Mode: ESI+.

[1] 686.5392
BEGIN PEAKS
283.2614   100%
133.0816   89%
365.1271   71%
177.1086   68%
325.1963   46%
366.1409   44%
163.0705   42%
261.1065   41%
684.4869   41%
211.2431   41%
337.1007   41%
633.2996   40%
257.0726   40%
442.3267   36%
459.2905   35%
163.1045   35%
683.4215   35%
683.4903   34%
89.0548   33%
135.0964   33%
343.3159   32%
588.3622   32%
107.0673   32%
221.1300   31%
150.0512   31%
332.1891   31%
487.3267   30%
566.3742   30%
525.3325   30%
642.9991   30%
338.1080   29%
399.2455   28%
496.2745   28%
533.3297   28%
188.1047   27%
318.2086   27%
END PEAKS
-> Best ion formula, uncertain: C35H76NO11+. A better scan would help confirm this. Some main peaks are unassigned, so the spectrum may be mixed. Retention time: 8.6 min.

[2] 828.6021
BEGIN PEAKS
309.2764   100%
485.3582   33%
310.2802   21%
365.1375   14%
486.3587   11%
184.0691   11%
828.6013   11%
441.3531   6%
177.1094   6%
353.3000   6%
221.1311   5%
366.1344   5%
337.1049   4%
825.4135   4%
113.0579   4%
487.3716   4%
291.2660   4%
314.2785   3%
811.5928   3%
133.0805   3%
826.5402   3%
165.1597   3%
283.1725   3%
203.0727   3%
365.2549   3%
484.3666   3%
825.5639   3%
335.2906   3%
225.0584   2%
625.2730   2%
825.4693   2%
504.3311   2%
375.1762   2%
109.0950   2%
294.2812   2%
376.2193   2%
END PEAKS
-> [M+NH4]+ of C42H82O14; a weak lead is CCCCCCCCC=CCCCCCCCC(=O)OCCOCCOCCOCCOCCOCCOCCOCCOCCOCCOCCOCCO or something close to it. A better scan would help confirm this. Retention time: 8.6 min.
Peak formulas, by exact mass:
- 221.1311 C17H17+
- 309.2764 C20H37O2+
- 828.6013 precursor
Structure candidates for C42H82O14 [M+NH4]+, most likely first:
- CCCCCCCCC=CCCCCCCCC(=O)OCCOCCOCCOCCOCCOCCOCCOCCOCCOCCOCCOCCO 0.52
- CCCCCCCCC=CCCCCCCCC(=O)C(O)COCCOCCOCCOCCOCCOCCOCCOCCOCCOCCOCCO 0.04
- other 0.44

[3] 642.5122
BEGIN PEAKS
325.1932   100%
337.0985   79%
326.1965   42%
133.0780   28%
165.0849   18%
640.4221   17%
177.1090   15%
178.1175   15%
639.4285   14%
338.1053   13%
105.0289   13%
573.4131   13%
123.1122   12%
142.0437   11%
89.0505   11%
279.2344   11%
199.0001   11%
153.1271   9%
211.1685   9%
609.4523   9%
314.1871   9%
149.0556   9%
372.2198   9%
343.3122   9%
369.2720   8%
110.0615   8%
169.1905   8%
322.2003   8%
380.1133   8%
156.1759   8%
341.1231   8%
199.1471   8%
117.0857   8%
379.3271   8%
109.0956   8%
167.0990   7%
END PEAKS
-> Ion formula C33H72NO10+; adduct and structure open. A better scan would help confirm this. Retention time: 8.7 min.

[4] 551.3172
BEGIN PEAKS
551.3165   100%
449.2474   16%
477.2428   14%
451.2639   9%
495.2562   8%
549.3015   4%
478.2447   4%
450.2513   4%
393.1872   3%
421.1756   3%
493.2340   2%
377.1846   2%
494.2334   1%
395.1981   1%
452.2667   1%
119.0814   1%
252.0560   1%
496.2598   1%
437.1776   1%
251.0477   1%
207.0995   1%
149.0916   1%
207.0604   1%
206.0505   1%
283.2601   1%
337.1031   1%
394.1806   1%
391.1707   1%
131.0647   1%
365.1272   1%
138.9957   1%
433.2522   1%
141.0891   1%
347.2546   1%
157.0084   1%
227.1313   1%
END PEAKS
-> C28H48NaO9+; most likely C28H48O9 as [M+Na]+. No structure assigned. This ion alone may not settle the call. Retention time: 8.7 min.
Peak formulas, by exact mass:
- 207.0995 C10H16NaO3+
- 391.1707 C19H28NaO7+
- 393.1872 C19H30NaO7+
- 437.1776 C20H30NaO9+
- 449.2474 C23H38NaO7+
- 451.2639 C23H40NaO7+
- 477.2428 C24H38NaO8+ (loss of C4H10O)
- 495.2562 C24H40NaO9+ (loss of C4H8)
- 551.3165 precursor

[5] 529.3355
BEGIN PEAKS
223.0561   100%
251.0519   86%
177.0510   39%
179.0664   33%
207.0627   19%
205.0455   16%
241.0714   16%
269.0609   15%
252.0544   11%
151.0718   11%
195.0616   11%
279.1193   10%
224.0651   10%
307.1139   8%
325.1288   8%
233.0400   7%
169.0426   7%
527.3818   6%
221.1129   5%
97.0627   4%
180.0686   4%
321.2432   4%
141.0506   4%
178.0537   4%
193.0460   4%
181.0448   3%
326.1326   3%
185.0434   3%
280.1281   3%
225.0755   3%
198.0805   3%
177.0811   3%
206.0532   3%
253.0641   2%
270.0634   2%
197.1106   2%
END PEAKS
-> Best ion formula, uncertain: C28H49O9+. This ion alone may not settle the call. Some main peaks are unassigned, so the spectrum may be mixed. Retention time: 8.7 min.

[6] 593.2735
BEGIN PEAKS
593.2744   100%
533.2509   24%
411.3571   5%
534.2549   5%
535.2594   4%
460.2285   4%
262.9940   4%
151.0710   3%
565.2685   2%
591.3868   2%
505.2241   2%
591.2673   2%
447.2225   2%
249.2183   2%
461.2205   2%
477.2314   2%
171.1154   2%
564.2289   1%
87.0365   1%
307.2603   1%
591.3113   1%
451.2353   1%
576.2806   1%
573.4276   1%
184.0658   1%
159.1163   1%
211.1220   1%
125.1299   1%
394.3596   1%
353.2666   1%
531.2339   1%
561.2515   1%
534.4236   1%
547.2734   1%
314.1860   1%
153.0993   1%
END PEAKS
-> Best ion formula, uncertain: C35H37N4O5+. Retention time: 8.8 min.
Peak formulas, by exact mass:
- 151.0710 C4H11N2O4+
- 159.1163 C12H15+
- 171.1154 C13H15+
- 211.1220 C14H15N2+
- 314.1860 C18H24N3O2+
- 451.2353 C30H31N2O2+
- 461.2205 C31H29N2O2+
- 505.2241 C31H29N4O3+ (loss of C4H8O2)
- 533.2509 C33H33N4O3+ (loss of C2H4O2)
- 535.2594 C34H35N2O4+ (loss of CH2N2O)
- 593.2744 precursor

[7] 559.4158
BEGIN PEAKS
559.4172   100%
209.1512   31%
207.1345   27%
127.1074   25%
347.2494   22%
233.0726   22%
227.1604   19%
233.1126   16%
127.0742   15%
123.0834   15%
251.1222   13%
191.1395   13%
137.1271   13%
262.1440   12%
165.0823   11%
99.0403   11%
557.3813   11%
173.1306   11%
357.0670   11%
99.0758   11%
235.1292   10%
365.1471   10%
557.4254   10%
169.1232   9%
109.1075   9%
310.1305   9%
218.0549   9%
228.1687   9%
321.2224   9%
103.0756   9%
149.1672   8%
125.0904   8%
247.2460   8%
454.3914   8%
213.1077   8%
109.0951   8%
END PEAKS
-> Small ions: 103.0756 C5H11O2+. No formula scored well. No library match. Retention time: 8.8 min.

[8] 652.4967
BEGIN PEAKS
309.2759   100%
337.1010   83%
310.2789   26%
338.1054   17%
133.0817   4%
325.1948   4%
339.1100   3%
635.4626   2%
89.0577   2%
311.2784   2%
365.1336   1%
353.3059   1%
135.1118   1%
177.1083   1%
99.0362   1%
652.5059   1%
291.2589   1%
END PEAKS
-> Ion formula C34H70NO10+; adduct and structure open. Retention time: 8.8 min.

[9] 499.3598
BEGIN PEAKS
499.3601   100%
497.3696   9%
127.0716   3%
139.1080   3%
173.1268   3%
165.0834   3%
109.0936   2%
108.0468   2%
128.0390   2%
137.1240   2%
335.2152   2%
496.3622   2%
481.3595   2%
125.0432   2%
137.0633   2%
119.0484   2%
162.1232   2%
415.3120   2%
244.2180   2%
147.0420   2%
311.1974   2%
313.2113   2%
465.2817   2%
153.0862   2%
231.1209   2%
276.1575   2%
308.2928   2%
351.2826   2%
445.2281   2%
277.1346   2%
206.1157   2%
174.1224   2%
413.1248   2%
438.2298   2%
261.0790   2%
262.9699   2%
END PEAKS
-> Small ions: 174.1224 C7H16N3O2+, 162.1232 C6H16N3O2+. No formula scored well. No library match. Retention time: 8.8 min.

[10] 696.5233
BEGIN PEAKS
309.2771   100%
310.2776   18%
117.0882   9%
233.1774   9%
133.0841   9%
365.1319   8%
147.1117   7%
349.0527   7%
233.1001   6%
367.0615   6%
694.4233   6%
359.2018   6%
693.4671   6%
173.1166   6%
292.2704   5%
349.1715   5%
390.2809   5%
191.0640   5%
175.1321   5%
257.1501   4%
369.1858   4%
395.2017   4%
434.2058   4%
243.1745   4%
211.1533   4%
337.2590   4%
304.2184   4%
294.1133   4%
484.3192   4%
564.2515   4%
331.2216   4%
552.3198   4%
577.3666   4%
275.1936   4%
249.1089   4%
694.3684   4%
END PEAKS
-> Best ion formula, uncertain: C36H74NO11+. Retention time: 8.8 min.
Peak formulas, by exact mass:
- 173.1166 C9H17O3+
- 175.1321 C9H19O3+
- 233.1001 C10H17O6+
- 243.1745 C17H23O+
- 309.2771 C20H37O2+
- 337.2590 C17H37O6+

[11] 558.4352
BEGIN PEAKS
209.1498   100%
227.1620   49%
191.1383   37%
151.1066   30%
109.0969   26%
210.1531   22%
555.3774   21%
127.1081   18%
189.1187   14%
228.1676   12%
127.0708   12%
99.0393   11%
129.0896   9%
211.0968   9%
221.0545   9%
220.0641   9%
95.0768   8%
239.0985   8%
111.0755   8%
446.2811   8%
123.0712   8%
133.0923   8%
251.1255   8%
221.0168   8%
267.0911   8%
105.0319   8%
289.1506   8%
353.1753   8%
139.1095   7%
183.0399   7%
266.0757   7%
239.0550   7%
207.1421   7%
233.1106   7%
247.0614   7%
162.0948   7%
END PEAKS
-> Best ion formula, uncertain: C31H60NO7+. A better scan would help confirm this. Some main peaks are unassigned, so the spectrum may be mixed. Retention time: 8.8 min.

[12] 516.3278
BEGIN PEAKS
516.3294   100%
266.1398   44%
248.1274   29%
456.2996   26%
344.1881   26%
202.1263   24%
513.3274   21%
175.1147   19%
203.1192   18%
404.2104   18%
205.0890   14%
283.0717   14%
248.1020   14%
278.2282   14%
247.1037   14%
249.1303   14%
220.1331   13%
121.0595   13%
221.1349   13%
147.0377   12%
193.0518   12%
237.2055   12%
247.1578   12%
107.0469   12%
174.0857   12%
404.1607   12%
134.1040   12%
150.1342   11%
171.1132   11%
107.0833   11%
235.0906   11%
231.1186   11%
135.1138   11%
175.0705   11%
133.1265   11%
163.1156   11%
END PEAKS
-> No formula scored well. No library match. Retention time: 8.8 min.

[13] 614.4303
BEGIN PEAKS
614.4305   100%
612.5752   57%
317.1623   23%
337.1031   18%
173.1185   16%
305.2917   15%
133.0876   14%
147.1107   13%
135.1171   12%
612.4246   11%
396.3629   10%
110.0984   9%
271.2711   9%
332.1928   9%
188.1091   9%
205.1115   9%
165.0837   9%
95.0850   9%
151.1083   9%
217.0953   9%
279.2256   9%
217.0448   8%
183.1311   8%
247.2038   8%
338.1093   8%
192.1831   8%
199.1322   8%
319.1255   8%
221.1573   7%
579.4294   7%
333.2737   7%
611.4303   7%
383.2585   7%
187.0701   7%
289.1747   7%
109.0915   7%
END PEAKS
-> Small ions: 135.1171 C10H15+, 95.0850 C7H11+. No formula scored well. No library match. Retention time: 8.9 min.

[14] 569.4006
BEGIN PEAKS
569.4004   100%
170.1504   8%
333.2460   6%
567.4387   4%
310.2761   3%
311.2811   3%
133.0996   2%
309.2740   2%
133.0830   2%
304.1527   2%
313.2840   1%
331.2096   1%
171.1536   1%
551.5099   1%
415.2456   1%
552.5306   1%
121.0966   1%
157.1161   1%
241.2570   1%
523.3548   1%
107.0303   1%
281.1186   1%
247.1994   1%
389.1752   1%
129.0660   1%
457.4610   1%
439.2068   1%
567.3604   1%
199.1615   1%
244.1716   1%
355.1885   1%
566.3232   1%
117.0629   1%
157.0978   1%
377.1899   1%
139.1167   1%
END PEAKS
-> Best ion formula, uncertain: C30H58NaO8+. This ion alone may not settle the call. Retention time: 8.9 min.

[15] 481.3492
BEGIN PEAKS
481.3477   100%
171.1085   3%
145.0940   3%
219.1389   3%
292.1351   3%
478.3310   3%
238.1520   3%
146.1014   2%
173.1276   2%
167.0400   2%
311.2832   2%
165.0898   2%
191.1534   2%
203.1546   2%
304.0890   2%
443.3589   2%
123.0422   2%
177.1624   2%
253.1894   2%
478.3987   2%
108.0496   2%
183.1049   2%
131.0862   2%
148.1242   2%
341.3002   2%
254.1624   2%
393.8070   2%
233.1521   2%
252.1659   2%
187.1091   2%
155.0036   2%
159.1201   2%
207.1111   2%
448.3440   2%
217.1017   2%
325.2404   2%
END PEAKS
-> Best ion formula, uncertain: C26H50NaO6+. This ion alone may not settle the call. Retention time: 8.9 min.

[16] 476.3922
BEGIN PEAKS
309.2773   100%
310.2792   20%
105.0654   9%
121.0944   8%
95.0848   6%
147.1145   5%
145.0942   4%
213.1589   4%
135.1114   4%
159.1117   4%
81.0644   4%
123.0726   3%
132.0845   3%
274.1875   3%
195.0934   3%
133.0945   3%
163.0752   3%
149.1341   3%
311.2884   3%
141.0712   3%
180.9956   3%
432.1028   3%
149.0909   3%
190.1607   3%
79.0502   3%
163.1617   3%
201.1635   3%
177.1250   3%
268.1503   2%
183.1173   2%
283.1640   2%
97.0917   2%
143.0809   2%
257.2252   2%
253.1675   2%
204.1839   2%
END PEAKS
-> C26H54NO6+; most likely C26H50O6 as [M+NH4]+. No structure assigned. Some main peaks are unassigned, so the spectrum may be mixed. Retention time: 8.9 min.

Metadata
Species: Homo sapiens
MS platform: maXis
Study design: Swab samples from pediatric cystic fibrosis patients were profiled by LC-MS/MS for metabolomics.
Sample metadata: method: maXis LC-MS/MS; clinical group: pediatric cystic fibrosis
Title: Pediatric CF samples
